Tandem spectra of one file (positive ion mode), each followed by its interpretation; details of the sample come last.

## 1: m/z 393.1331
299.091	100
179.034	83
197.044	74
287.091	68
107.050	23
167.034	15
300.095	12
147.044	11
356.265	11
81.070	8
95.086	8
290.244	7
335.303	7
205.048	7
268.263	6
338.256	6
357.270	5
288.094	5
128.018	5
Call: Tentatively methylphelligrin A, COc1cc2c(c(O)c1Cc1ccccc1O)C(=O)CC(c1ccc(O)cc1)O2 or a related isomer (C23H20O6, [M+H]+). It comes off at 5.6 min.
Candidates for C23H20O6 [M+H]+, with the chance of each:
COc1cc(O)c(Cc2ccccc2O)c(O)c1C(=O)C=Cc1ccc(O)cc1 (17%)
methylphelligrin A, COc1cc2c(c(O)c1Cc1ccccc1O)C(=O)CC(c1ccc(O)cc1)O2 (14%)
Methylphelligrin B, COc1cc(O)c2c(c1Cc1ccccc1O)OC(c1ccc(O)cc1)CC2=O (11%)
COc1cc(O)c(Cc2ccccc2O)c2c1C(=O)CC(c1ccc(O)cc1)O2 (in silico) (10%)
something else (48%)
Peak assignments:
299.091 = C17H15O5+ (loss of C6H6O)
287.091 = C16H15O5+
197.044 = C9H9O5+
179.034 = C9H7O4+
167.034 = C8H7O4+
147.044 = C9H7O2+
107.050 = C7H7O+
95.086 = C7H11+
81.070 = C6H9+

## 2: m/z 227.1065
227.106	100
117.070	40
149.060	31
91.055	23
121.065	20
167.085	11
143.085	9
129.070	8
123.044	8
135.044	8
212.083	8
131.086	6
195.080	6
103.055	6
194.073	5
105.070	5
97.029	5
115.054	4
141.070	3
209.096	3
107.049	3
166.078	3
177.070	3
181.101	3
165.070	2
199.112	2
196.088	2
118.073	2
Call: [M+H]+ of C15H14O2; best candidate, uncertain: Pinosylvin methyl ether, COc1cc(O)cc(C=Cc2ccccc2)c1. Likely class: Stilbenes. It comes off at 5.5 min.
Candidates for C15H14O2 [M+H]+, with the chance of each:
Pinosylvin methyl ether, COc1cc(O)cc(C=Cc2ccccc2)c1 (65%)
C=C1C(OC)=CC(=O)C1C=Cc1ccccc1 (4%)
5-methoxy-2-[(E)-2-phenylethenyl]phenol, COc1ccc(C=Cc2ccccc2)c(O)c1 (3%)
something else (28%)
Peak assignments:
227.106 = C15H15O2+ precursor
212.083 = C14H12O2+•
209.096 = C15H13O+ (loss of H2O)
199.112 = C14H15O+ (loss of CO)
195.080 = C14H11O+ (loss of CH4O)
194.073 = C14H10O+•
181.101 = C14H13+ (loss of CH2O2)
177.070 = C14H9+ (loss of CH6O2)
167.085 = C13H11+ (loss of C2H4O2)
165.070 = C13H9+ (loss of C2H6O2)
149.060 = C9H9O2+ (loss of C6H6)
143.085 = C11H11+ (loss of C4H4O2)
141.070 = C11H9+ (loss of C4H6O2)
135.044 = C8H7O2+ (loss of C7H8)
131.086 = C10H11+ (loss of C5H4O2)
129.070 = C10H9+ (loss of C5H6O2)
123.044 = C7H7O2+
121.065 = C8H9O+
117.070 = C9H9+
115.054 = C9H7+
107.049 = C7H7O+
105.070 = C8H9+
103.055 = C8H7+
97.029 = C5H5O2+
91.055 = C7H7+

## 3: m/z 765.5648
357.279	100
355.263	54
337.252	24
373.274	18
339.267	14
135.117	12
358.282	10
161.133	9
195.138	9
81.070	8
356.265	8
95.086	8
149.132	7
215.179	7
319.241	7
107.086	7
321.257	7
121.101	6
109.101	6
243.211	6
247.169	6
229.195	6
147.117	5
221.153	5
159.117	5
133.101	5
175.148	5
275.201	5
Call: Tentatively CC(CCC(=O)OC1CCC2(C)C(C1)CC(O)C1C2CCC2(C)C(C(C)CCC(=O)O)CCC12)C1CCC2C3C(=O)CC4CC(O)CCC4(C)C3CCC12C or a related isomer (C48H76O7, [M+H]+). This scan alone may not settle the call. It comes off at 5.8 min.
Candidates, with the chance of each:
CC(CCC(=O)OC1CCC2(C)C(C1)CC(O)C1C2CCC2(C)C(C(C)CCC(=O)O)CCC12)C1CCC2C3C(=O)CC4CC(O)CCC4(C)C3CCC12C as [M+H]+ (22%)
CC(CCC(=O)O)C1CCC2C3C(O)CC4CC(OC(=O)CCC(C)C5CCC6C7C(O)CC8CC(O)CCC8(C)C7CC(O)C56C)CCC4(C)C3CCC12C as [M+H-H2O]+ (7%)
CC(CCC(=O)OC1CCC2(C)C(CCC3C2CC(O)C2(C)C(C(C)CCC(=O)O)CCC32)C1)C1CCC2C3CCC4CC(O)CCC4(C)C3CC(=O)C12C as [M+H]+ (4%)
something else (67%)
Peak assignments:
373.274 = C24H37O3+
357.279 = C24H37O2+
355.263 = C24H35O2+
337.252 = C24H33O+
321.257 = C24H33+
275.201 = C18H27O2+
247.169 = C16H23O2+
243.211 = C18H27+
229.195 = C17H25+
221.153 = C14H21O2+
215.179 = C16H23+
195.138 = C12H19O2+
175.148 = C13H19+
161.133 = C12H17+
159.117 = C12H15+
149.132 = C11H17+
147.117 = C11H15+
135.117 = C10H15+
133.101 = C10H13+
121.101 = C9H13+
109.101 = C8H13+
107.086 = C8H11+
95.086 = C7H11+
81.070 = C6H9+

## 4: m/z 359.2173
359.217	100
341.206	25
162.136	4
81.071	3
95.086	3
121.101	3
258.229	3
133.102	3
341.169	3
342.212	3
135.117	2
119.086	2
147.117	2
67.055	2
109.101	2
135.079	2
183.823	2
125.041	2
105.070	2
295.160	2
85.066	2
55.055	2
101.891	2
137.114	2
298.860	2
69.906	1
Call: Ion formula probably C17H31N2O6+. This scan alone may not settle the call. It comes off at 5.6 min.

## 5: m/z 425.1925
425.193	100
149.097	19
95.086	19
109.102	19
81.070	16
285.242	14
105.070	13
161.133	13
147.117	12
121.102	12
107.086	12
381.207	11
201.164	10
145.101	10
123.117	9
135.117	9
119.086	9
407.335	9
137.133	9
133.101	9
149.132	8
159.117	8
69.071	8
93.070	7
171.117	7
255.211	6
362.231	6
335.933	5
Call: Low-mass fragments fit 171.117 C13H15+, 161.133 C12H17+, 159.117 C12H15+, 149.132 C11H17+, 149.097 C10H13O+, 147.117 C11H15+, 145.101 C11H13+, 137.133 C10H17+, 135.117 C10H15+, 133.101 C10H13+, 123.117 C9H15+, 121.102 C9H13+, 119.086 C9H11+, 109.102 C8H13+, 107.086 C8H11+, 105.070 C8H9+, 95.086 C7H11+, 93.070 C7H9+, 81.070 C6H9+. Formula candidates: C18H34O9P+ (score 0.14, explains 91%); C21H33N2O3S2+ (score 0.09, explains 91%). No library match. It comes off at 5.5 min.

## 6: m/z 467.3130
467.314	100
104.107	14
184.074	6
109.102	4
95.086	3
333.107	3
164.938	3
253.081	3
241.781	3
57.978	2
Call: Low-mass fragments fit 109.102 C8H13+, 104.107 C5H14NO+, 95.086 C7H11+. Often a marker: 104.107 (choline); isomers are possible. No formula scored well. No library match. It comes off at 5.7 min.

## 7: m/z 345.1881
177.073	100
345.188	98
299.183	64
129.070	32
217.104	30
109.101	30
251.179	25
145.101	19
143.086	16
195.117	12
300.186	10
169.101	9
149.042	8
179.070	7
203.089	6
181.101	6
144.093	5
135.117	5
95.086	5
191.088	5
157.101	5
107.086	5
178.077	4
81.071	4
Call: Likely formula C21H28O2S ([M+H]+, ion C21H29O2S+). It comes off at 5.6 min.
Peak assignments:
345.188 = C21H29O2S+ precursor
299.183 = C20H27S+ (loss of CH2O2)
251.179 = C19H23+ (loss of C2H6O2S)
217.104 = C14H17S+
203.089 = C13H15S+
195.117 = C15H15+
191.088 = C12H15S+
181.101 = C14H13+
177.073 = C11H13S+
169.101 = C13H13+
157.101 = C12H13+
149.042 = C9H9S+
145.101 = C11H13+
143.086 = C11H11+
135.117 = C10H15+
129.070 = C10H9+
109.101 = C8H13+
107.086 = C8H11+
95.086 = C7H11+
81.071 = C6H9+

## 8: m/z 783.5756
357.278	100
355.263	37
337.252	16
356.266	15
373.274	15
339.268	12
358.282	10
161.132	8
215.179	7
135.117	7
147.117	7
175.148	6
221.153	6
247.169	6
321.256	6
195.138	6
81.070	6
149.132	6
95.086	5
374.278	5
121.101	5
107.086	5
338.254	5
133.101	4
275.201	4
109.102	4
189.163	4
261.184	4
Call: Tentatively CC(CCC(=O)O)C1CCC2C3C(O)CC4CC(OC(=O)CCC(C)C5CCC6C7C(O)CC8CC(O)CCC8(C)C7CC(O)C56C)CCC4(C)C3CCC12C or a related isomer (C48H78O8, [M+H]+). It comes off at 5.8 min.
Candidates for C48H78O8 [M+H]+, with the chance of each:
CC(CCC(=O)O)C1CCC2C3C(O)CC4CC(OC(=O)CCC(C)C5CCC6C7C(O)CC8CC(O)CCC8(C)C7CC(O)C56C)CCC4(C)C3CCC12C (38%)
CC(CCC(=O)OC1CCC2(C)C(C1)CC(O)C1C2CC(O)C2(C)C(C(C)CCC(=O)O)CCC12)C1CCC2C3CCC4CC(O)CCC4(C)C3CC(O)C12C (10%)
CC(CCC(=O)OC1CCC2(C)C(C1)CC(O)C1C2CC(O)C2(C)C(C(C)CCC(=O)O)CCC12)C1CCC2C3C(O)CC4CC(O)CCC4(C)C3CCC12C (7%)
something else (45%)
Peak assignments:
373.274 = C24H37O3+
357.278 = C24H37O2+
355.263 = C24H35O2+
339.268 = C24H35O+
337.252 = C24H33O+
275.201 = C18H27O2+
261.184 = C17H25O2+
247.169 = C16H23O2+
221.153 = C14H21O2+
215.179 = C16H23+
195.138 = C12H19O2+
189.163 = C14H21+
175.148 = C13H19+
161.132 = C12H17+
149.132 = C11H17+
147.117 = C11H15+
135.117 = C10H15+
133.101 = C10H13+
121.101 = C9H13+
109.102 = C8H13+
107.086 = C8H11+
95.086 = C7H11+
81.070 = C6H9+

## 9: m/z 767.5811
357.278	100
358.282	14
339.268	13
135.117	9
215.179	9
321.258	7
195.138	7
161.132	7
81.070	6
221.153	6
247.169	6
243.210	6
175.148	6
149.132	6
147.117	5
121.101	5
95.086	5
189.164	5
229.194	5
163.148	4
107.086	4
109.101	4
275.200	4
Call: Tentatively CC(CCC(=O)OC1CCC2(C)C(CCC3C2CC(O)C2(C)C(C(C)CCC(=O)O)CCC32)C1)C1CCC2C3CCC4CC(O)CCC4(C)C3CC(O)C12C or a related isomer (C48H78O7, [M+H]+). Likely class: Steroids and steroid derivatives. It comes off at 5.8 min.
Peak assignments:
357.278 = C24H37O2+
339.268 = C24H35O+
321.258 = C24H33+
275.200 = C18H27O2+
247.169 = C16H23O2+
243.210 = C18H27+
221.153 = C14H21O2+
215.179 = C16H23+
195.138 = C12H19O2+
189.164 = C14H21+
175.148 = C13H19+
163.148 = C12H19+
161.132 = C12H17+
149.132 = C11H17+
147.117 = C11H15+
135.117 = C10H15+
121.101 = C9H13+
109.101 = C8H13+
107.086 = C8H11+
95.086 = C7H11+
81.070 = C6H9+

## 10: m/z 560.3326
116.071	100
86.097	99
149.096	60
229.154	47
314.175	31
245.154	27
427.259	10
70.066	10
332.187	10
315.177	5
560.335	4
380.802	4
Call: Formula candidates: C30H46N3O7+ (score 0.59, explains 83%). Top candidate: [M+H]+ of C30H45N3O7. Assuming C30H46N3O7+: assigned ions: 427.259 C25H35N2O4+, 332.187 C19H26NO4+, 314.175 C19H24NO3+, 245.154 C16H21O2+, 229.154 C11H21N2O3+, 149.096 C10H13O+, 116.071 C5H10NO2+, 86.097 C5H12N+, 70.066 C4H8N+. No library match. It comes off at 5.5 min.

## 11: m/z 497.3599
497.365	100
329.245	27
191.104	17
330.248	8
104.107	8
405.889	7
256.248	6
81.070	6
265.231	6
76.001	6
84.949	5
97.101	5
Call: Low-mass fragments fit 104.107 C5H14NO+, 97.101 C7H13+, 81.070 C6H9+. Often a marker: 104.107 (choline); isomers are possible. No formula scored well. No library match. It comes off at 5.9 min.

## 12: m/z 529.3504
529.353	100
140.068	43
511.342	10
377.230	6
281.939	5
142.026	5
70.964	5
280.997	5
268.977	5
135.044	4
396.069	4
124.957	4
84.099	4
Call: Ion formula probably C30H50NaO6+. This scan alone may not settle the call. It comes off at 5.5 min.

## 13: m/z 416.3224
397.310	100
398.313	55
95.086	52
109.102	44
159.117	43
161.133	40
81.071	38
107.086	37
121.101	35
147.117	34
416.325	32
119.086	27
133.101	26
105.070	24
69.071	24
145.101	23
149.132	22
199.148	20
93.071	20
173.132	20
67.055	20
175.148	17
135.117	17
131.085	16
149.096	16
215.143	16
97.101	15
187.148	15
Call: Ion formula probably C27H43O3+. What was isolated is the M+1 isotope of that ion. It comes off at 5.5 min.

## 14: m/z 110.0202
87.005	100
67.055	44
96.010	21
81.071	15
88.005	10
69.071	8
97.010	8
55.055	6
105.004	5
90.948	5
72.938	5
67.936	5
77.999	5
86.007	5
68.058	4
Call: Probably not a sample metabolite as such: magnesium adduct ion, MgC2H4N3O+. This scan alone may not settle the call. It comes off at 5.5 min.

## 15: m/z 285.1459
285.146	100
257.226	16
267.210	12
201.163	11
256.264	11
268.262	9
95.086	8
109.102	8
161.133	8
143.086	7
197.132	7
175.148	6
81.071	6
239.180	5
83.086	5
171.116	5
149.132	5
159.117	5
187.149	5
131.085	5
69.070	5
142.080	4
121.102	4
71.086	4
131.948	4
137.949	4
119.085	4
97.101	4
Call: Ion formula probably C16H22NaO3+. This scan alone may not settle the call. It comes off at 5.8 min.
Candidates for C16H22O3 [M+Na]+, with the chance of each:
fencibutirol, CCC(C(=O)O)C1(O)CCC(c2ccccc2)CC1 (17%)
something else (83%)
Peak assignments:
285.146 = C16H22NaO3+ precursor
201.163 = C15H21+ (loss of CHNaO3)
197.132 = C15H17+ (loss of CH5NaO3)
187.149 = C14H19+ (loss of C2H3NaO3)
175.148 = C13H19+
171.116 = C13H15+
161.133 = C12H17+
159.117 = C12H15+
149.132 = C11H17+
143.086 = C11H11+
131.085 = C10H11+
121.102 = C9H13+
109.102 = C8H13+
97.101 = C7H13+
95.086 = C7H11+
83.086 = C6H11+
81.071 = C6H9+
71.086 = C5H11+
69.070 = C5H9+

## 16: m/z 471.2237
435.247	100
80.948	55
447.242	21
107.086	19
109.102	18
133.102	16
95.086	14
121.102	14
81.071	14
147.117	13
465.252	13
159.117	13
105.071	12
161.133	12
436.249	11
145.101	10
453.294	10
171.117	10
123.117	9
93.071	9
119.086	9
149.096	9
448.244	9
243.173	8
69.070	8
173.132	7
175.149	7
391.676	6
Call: Neutral losses: HCl to 435.247. Low-mass fragments fit 171.117 C13H15+, 161.133 C12H17+, 159.117 C12H15+, 149.096 C10H13O+, 147.117 C11H15+, 145.101 C11H13+, 133.102 C10H13+, 123.117 C9H15+, 121.102 C9H13+, 119.086 C9H11+, 109.102 C8H13+, 107.086 C8H11+, 105.071 C8H9+, 95.086 C7H11+, 93.071 C7H9+, 81.071 C6H9+, 69.070 C5H9+. No formula scored well. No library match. It comes off at 5.5 min.

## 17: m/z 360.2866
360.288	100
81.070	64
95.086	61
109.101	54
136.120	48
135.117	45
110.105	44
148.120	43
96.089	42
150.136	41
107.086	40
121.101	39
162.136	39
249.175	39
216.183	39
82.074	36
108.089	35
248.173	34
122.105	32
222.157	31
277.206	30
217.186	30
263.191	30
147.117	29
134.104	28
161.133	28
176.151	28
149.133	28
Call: Low-mass fragments fit 147.117 C11H15+, 135.117 C10H15+, 121.101 C9H13+, 109.101 C8H13+, 107.086 C8H11+, 95.086 C7H11+, 81.070 C6H9+. No formula scored well. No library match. It comes off at 5.8 min.

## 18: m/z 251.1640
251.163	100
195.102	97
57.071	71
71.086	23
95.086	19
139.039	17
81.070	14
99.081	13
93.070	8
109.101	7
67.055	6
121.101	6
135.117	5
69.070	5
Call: Neutral losses: C4H8 to 195.102. Low-mass fragments fit 135.117 C10H15+, 121.101 C9H13+, 109.101 C8H13+, 99.081 C6H11O+, 95.086 C7H11+, 93.070 C7H9+, 81.070 C6H9+, 67.055 C5H7+. No formula scored well. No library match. It comes off at 5.6 min.

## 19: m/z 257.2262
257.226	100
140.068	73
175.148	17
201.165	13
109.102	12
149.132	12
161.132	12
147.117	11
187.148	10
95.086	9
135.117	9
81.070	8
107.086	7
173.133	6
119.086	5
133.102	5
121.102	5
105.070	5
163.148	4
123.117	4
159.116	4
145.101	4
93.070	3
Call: The ion is C19H29+. It comes off at 5.9 min.
Candidates, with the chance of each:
Androstane-3,17-diol, CC12CCC3C(CCC4CC(O)CCC43C)C1CCC2O as [M+H-2H2O]+ (30%)
Androstenol, CC12C=CCC1C1CCC3CC(O)CCC3(C)C1CC2 as [M+H-H2O]+ (11%)
CC12CCCC=C1CCC1C2CCC2(C)C(O)CCC12 as [M+H-H2O]+ (9%)
CC12CCCCC1=CCC1C2=CCC2(C)CCCC12 as [M+H]+ (4%)
something else (46%)
Peak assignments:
257.226 = C19H29+ precursor
201.165 = C15H21+ (loss of C4H8)
187.148 = C14H19+ (loss of C5H10)
175.148 = C13H19+ (loss of C6H10)
173.133 = C13H17+ (loss of C6H12)
163.148 = C12H19+ (loss of C7H10)
161.132 = C12H17+ (loss of C7H12)
159.116 = C12H15+ (loss of C7H14)
149.132 = C11H17+
147.117 = C11H15+
145.101 = C11H13+
135.117 = C10H15+
133.102 = C10H13+
123.117 = C9H15+
121.102 = C9H13+
119.086 = C9H11+
109.102 = C8H13+
107.086 = C8H11+
105.070 = C8H9+
95.086 = C7H11+
93.070 = C7H9+
81.070 = C6H9+

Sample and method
Species: Rattus norvegicus
Instrument: Q Exactive
Study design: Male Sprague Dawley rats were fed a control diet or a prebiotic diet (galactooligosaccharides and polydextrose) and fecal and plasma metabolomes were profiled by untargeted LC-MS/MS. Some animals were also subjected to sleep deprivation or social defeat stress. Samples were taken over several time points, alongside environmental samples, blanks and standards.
Extract: methanol-water methanol-water (1:1)
Treatment: prebiotic diet (GOS and polydextrose)
Material: feces
Latitude and longitude as deposited: 42.06 N, 87.67 W
Time: time point 2
Method: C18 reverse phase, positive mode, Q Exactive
Strain: Sprague Dawley
Study: ONR Primary - Stool and Plasma
